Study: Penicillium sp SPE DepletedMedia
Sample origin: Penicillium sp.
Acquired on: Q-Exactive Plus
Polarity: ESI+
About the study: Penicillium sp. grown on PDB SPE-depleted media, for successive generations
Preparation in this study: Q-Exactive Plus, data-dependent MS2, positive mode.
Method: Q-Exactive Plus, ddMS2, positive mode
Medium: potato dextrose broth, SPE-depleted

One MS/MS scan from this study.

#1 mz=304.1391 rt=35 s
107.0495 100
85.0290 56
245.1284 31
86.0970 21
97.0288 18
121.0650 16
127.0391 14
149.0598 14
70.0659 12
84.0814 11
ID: Low-mass fragments fit 127.0391 C6H7O3+, 121.0650 C8H9O+, 107.0495 C7H7O+, 97.0288 C5H5O2+, 86.0970 C5H12N+, 85.0290 C4H5O2+, 84.0814 C5H10N+, 70.0659 C4H8N+. No formula scored well. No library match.
